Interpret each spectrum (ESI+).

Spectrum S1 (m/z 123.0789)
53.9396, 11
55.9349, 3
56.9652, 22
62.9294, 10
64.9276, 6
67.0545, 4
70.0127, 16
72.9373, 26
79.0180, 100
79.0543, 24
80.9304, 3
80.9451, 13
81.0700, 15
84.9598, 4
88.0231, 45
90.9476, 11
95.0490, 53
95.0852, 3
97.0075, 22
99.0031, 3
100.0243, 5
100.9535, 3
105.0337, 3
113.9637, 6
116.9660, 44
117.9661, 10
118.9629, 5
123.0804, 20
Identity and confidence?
Ion C8H11O+, likely [M+H]+ of C8H10O; structure open. Eluted at 3 s.

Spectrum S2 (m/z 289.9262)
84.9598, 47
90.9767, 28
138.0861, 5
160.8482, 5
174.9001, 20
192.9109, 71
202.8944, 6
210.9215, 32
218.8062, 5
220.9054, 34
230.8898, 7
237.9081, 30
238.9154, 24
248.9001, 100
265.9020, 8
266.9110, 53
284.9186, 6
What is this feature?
Reads as inorganic or metal-containing ion. Eluted at 9 s.

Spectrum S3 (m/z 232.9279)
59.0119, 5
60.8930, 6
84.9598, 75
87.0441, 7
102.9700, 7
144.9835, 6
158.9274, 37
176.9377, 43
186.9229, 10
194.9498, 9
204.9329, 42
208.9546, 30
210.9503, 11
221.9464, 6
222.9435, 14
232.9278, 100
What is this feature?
Reads as inorganic or metal-containing ion. Eluted at 9 s.

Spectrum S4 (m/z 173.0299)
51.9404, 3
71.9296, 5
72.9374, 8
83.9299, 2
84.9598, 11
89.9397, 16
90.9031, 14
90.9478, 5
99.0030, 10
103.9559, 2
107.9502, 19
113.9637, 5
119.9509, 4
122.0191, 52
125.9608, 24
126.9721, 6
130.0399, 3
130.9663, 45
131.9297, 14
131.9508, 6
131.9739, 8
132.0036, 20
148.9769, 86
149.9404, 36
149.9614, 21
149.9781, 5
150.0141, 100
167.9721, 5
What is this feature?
Reads as inorganic or metal-containing ion. Eluted at 11 s.

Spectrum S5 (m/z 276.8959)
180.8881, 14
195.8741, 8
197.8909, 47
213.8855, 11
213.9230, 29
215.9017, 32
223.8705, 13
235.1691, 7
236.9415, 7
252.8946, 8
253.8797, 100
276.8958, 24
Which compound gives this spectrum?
Reads as inorganic or metal-containing ion. Eluted at 12 s.

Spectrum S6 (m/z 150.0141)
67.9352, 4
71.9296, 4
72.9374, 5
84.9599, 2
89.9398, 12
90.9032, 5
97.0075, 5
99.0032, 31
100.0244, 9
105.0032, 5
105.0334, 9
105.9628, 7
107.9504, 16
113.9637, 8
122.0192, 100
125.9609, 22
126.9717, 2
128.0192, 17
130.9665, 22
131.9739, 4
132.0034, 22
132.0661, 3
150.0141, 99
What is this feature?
Mass differences fit H2O to 132.0034, CO to 122.0192. Eluted at 12 s.

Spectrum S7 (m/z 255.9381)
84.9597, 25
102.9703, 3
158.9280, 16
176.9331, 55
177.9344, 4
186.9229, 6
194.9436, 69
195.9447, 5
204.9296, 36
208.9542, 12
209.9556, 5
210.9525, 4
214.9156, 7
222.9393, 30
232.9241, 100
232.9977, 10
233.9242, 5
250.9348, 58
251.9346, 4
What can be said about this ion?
Reads as inorganic or metal-containing ion. Eluted at 13 s.

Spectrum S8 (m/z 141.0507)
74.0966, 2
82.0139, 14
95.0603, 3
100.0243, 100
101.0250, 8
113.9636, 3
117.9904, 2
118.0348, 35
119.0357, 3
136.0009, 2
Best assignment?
Reads as magnesium adduct ion (MgC4H9N2O2+). Eluted at 15 s.

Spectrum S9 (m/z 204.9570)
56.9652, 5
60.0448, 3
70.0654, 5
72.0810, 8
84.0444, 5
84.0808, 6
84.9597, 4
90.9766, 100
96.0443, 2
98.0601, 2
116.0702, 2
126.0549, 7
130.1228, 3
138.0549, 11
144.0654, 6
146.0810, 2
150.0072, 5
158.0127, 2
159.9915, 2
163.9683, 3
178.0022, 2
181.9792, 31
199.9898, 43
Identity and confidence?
Unknown. Eluted at 15 s.

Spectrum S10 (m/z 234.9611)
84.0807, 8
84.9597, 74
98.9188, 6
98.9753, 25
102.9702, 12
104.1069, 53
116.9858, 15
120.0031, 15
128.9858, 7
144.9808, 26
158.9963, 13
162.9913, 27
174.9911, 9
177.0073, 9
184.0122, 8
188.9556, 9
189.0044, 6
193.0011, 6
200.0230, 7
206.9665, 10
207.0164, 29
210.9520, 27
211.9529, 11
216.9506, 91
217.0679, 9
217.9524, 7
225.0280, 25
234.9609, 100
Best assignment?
Reads as calcium adduct ion (CaC8H5NO3S+). Eluted at 15 s.

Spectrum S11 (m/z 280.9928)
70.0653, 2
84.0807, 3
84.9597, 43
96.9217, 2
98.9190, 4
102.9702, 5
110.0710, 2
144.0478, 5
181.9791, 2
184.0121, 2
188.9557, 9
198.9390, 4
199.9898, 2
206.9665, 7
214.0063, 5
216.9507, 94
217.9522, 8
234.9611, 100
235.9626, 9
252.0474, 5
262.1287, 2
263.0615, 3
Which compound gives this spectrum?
Reads as inorganic or metal-containing ion. Eluted at 16 s.

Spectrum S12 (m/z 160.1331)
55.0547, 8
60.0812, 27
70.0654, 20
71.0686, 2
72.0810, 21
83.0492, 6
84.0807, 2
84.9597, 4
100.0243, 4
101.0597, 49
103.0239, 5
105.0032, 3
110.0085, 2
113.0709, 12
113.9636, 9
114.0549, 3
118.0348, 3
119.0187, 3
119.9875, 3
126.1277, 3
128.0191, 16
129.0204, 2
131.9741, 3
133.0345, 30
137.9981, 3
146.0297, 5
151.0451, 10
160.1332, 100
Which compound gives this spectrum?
Mass differences fit C3H9N to 101.0597. Ion formula C8H18NO2+; adduct and structure open. A better scan would help confirm this. Eluted at 17 s.

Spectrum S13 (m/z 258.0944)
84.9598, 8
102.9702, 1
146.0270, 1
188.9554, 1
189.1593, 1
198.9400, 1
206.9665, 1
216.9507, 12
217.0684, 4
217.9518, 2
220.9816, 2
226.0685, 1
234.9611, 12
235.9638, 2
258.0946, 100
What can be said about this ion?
Tentative composition C9H17NNaO6+. This ion alone may not settle the call. Eluted at 17 s.

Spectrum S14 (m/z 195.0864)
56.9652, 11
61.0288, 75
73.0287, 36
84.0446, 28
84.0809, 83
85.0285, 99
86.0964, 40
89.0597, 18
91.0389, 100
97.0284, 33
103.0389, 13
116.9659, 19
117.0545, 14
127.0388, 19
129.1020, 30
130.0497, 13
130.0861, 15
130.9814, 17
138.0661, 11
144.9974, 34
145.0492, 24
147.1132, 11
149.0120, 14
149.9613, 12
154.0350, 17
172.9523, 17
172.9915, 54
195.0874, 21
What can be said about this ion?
Small ions: 130.0861 C6H12NO2+, 117.0545 C5H9O3+, 91.0389 C3H7O3+, 89.0597 C4H9O2+, 84.0809 C5H10N+, 84.0446 C4H6NO+, 73.0287 C3H5O2+, 61.0288 C2H5O2+. Eluted at 20 s.

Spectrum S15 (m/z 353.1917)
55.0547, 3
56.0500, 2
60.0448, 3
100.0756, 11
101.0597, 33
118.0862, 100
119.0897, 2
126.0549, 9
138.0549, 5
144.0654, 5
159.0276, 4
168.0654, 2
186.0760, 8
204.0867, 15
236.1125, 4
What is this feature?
Small ions: 144.0654 C6H10NO3+, 138.0549 C7H8NO2+, 126.0549 C6H8NO2+, 118.0862 C5H12NO2+, 101.0597 C5H9O2+, 100.0756 C5H10NO+. Formula candidates: C14H29N2O8+ (score 0.56, explains 93%). Eluted at 20 s.

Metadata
Sample origin: Mus musculus
Acquired on: Q Exactive
Preparation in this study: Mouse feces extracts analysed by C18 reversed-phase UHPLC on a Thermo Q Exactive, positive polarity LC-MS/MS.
Material: feces
Medium: high-fat diet
Genotype: Fpr1 knockout
Study: SEED - Fpr1
